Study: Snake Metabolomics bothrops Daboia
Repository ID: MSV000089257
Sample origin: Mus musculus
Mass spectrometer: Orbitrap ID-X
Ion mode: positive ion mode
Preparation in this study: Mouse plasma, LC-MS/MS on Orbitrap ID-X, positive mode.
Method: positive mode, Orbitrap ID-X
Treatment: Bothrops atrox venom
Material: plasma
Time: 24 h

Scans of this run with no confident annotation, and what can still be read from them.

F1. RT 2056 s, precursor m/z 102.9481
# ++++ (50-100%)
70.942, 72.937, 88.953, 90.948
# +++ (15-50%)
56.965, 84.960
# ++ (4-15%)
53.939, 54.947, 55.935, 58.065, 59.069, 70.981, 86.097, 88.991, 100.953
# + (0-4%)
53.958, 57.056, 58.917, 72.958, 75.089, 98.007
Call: Reads as inorganic or metal-containing ion.

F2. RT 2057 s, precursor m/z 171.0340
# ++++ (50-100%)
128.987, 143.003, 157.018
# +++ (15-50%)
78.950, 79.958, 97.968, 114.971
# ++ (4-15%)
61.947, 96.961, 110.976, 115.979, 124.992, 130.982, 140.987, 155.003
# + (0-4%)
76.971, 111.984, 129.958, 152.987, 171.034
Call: Reads as inorganic or metal-containing ion.

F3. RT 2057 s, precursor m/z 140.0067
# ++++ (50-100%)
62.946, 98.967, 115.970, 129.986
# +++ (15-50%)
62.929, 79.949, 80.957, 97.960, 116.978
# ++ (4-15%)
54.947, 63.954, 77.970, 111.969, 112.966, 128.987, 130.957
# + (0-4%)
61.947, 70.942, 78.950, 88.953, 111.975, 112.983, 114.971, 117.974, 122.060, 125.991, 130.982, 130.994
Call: Reads as inorganic or metal-containing ion.

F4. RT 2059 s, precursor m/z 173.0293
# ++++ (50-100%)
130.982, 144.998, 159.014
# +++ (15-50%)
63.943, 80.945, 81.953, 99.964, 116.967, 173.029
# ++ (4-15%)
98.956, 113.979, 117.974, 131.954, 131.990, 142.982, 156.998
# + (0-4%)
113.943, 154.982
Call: Reads as inorganic or metal-containing ion.

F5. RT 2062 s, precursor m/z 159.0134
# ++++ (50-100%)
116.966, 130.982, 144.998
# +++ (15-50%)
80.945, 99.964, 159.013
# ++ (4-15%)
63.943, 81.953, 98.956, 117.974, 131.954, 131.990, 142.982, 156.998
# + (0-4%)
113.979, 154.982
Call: Reads as inorganic or metal-containing ion.

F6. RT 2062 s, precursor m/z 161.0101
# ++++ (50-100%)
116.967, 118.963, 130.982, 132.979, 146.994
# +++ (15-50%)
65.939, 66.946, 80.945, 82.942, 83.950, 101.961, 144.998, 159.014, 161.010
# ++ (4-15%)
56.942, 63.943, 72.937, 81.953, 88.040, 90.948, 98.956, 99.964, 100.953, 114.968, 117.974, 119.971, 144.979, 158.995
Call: Reads as inorganic or metal-containing ion.

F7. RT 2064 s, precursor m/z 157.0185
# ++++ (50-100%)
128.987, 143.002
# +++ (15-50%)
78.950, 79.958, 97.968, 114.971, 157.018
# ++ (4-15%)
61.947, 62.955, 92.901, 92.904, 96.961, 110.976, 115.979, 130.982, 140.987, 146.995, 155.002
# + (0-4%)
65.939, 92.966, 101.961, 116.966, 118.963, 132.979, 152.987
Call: Reads as inorganic or metal-containing ion.

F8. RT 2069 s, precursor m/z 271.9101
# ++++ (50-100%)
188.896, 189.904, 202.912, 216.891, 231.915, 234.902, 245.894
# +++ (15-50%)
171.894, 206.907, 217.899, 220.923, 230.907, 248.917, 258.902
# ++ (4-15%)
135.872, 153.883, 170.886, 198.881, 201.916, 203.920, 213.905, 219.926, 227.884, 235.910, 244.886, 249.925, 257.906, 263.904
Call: Reads as inorganic or metal-containing ion.

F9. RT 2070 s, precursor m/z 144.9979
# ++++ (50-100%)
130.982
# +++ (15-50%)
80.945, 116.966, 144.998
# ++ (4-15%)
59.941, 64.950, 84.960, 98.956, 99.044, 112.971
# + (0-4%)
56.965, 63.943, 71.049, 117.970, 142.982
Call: Reads as inorganic or metal-containing ion.

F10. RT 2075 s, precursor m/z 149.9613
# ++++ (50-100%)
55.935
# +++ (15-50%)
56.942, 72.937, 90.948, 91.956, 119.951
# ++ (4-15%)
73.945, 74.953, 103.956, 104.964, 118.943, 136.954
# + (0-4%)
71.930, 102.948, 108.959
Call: Reads as inorganic or metal-containing ion.

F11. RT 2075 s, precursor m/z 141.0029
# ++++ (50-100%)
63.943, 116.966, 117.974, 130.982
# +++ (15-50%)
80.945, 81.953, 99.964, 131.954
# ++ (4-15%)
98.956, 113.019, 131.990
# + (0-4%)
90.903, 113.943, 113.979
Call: Reads as inorganic or metal-containing ion.

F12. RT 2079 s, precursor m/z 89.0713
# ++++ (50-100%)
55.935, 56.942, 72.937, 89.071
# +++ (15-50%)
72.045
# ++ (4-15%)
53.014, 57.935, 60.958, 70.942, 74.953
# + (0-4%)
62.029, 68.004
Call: Reads as inorganic or metal-containing ion.

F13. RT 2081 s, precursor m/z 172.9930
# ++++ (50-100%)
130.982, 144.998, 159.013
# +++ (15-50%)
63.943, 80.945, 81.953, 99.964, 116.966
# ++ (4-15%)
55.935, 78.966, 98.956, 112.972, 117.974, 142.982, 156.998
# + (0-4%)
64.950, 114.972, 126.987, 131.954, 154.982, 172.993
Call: Reads as inorganic or metal-containing ion.

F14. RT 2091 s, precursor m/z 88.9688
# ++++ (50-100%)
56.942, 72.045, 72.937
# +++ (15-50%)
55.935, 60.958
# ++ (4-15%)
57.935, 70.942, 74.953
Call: Reads as inorganic or metal-containing ion.

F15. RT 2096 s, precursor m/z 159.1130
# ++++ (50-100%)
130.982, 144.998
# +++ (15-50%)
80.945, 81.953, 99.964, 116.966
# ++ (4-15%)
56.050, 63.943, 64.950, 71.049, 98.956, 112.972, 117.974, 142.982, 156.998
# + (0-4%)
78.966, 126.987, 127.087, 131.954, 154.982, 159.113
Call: Unknown.

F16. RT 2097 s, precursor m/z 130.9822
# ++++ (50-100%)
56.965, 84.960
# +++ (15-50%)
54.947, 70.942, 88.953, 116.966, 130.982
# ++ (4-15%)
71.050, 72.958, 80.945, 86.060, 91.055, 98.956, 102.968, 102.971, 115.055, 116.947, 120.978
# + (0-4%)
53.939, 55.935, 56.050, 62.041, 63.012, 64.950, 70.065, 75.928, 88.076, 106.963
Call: Reads as inorganic or metal-containing ion.

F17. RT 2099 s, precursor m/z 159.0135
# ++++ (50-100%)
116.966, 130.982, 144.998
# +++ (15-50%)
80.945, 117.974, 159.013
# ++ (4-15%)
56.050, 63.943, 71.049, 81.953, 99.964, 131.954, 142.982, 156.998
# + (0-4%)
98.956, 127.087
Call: Reads as inorganic or metal-containing ion.

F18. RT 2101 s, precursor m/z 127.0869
# ++++ (50-100%)
84.081 [C5H10N+]
# +++ (15-50%)
56.050 [C3H6N+], 80.945, 116.966, 127.087 [C6H11N2O+ (precursor)]
# ++ (4-15%)
53.039 [C4H5+], 55.935, 57.070 [C4H9+], 64.950, 67.054 [C5H7+], 99.004, 113.019
# + (0-4%)
55.018, 58.065, 63.943, 71.049, 72.045, 82.065, 97.008, 98.956, 99.044, 111.024
Call: Likely formula C6H10N2O ([M+H]+, ion C6H11N2O+).
Structure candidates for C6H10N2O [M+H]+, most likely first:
- C=CC1NC(=O)NC1C (in silico): 14%
- 4-ethyl-5,6-dihydro-1H-pyrimidin-2-one, CCC1=NC(=O)NCC1: 11%
- 5-ethyl-3,4-dihydro-1H-pyrimidin-2-one, CCC1=CNC(=O)NC1: 6%
- 5,6-dimethyl-3,4-dihydro-1H-pyrimidin-2-one, CC1=C(C)NC(=O)NC1: 4%
- 3,3a,4,5,6,6a-hexahydro-1H-cyclopenta[d]imidazol-2-one, O=C1NC2CCCC2N1: 3%
- none of these: 62%

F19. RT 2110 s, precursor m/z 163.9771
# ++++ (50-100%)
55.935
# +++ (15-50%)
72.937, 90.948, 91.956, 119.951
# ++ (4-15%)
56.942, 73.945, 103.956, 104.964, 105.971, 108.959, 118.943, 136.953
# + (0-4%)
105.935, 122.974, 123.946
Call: Reads as inorganic or metal-containing ion.
